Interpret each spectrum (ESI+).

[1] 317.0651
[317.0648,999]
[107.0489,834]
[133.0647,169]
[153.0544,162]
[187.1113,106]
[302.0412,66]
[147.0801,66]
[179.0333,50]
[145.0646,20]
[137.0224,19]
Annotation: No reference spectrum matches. No formula scored well. Elutes at 9.9 min.

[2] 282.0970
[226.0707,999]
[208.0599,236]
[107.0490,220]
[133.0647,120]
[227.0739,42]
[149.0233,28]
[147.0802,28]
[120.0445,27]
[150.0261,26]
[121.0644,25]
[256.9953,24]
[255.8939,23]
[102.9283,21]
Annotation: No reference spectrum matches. No formula scored well. Elutes at 9.9 min.

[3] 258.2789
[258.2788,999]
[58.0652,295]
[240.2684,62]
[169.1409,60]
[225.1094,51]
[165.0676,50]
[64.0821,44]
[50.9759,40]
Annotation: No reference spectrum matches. No formula scored well. Fragments with one fitting formula: 58.0652 C3H8N+. Elutes at 10.0 min.

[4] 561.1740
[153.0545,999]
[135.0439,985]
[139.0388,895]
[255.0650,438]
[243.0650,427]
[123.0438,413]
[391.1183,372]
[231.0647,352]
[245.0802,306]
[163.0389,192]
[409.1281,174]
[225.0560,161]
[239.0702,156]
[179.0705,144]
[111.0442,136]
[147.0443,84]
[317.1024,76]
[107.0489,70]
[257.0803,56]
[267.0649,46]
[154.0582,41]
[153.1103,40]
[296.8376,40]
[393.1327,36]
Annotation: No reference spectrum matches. No formula scored well. Elutes at 10.1 min.

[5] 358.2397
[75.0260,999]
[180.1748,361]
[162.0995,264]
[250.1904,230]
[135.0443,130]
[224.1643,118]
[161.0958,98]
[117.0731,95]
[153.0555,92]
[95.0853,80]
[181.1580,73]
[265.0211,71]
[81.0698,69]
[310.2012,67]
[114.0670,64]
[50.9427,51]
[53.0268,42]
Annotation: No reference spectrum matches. No formula scored well. Elutes at 10.1 min.

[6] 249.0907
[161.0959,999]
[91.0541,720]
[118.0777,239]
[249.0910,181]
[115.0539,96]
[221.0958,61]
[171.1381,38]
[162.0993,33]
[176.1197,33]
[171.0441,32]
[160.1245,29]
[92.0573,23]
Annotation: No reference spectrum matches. No formula scored well. Elutes at 10.3 min.

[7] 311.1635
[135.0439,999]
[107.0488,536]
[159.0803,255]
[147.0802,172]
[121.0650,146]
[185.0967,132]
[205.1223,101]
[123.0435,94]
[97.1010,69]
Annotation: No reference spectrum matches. No formula scored well. Fragments with one fitting formula: 97.1010 C7H13+. Elutes at 10.3 min.

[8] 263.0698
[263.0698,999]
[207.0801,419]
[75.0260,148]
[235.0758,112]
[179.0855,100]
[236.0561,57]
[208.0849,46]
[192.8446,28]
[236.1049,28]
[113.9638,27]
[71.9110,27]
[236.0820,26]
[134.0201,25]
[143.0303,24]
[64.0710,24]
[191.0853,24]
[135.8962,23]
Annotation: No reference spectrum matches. No formula scored well. Elutes at 10.4 min.

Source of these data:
Listed for the study as a whole: Bacteria, Fungi
Acquired on: Q Exactive Plus
This injection: material: surface swab extract (ethanol) of wetted wood coupon; method: reverse phase LC-MS/MS, Q Exactive Plus; extract: ethanol swab extract
Study: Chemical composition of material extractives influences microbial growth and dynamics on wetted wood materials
